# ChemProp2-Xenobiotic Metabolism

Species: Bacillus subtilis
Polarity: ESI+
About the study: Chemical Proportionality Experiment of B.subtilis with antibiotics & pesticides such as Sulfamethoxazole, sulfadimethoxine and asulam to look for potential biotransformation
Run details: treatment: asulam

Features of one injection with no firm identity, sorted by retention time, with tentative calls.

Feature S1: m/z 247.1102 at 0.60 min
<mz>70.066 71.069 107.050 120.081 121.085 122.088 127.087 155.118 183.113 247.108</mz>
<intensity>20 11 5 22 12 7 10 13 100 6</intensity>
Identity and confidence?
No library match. Formula: undetermined. Fragments with one fitting formula: 155.118 C8H15N2O+, 127.087 C6H11N2O+, 107.050 C7H7O+.

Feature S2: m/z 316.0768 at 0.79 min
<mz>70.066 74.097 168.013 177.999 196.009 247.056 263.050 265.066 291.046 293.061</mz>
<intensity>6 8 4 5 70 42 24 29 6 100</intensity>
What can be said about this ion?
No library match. Formula: undetermined. Fragments with one fitting formula: 74.097 C4H12N+, 70.066 C4H8N+.

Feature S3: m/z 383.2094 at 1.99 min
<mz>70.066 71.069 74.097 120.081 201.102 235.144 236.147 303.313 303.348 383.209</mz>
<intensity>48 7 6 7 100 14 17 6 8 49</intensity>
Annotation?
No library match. Formula candidates: C19H32N2O4P+ (65% of fragment height). Fragments with one fitting formula: 120.081 C8H10N+, 74.097 C4H12N+, 70.066 C4H8N+. Commonly read as 70.066 (proline immonium), though other structures fit.

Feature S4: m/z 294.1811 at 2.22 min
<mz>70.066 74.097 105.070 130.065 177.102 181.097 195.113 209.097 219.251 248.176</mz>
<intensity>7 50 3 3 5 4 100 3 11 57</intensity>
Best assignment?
Tentative composition C15H24N3O3+.

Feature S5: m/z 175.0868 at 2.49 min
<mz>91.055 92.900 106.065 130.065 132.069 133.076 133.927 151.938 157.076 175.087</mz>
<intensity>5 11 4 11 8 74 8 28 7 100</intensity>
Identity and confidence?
Ion C10H11N2O+, likely [M+H]+ of C10H10N2O; structure open.

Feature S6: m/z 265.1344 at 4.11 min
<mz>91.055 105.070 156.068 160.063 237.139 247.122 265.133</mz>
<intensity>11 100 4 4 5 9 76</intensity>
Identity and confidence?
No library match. Formula candidates: C17H17N2O+ (69% of fragment height). If right, neutral C17H16N2O, [M+H]+. Fragments with one fitting formula: 105.070 C8H9+, 91.055 C7H7+.
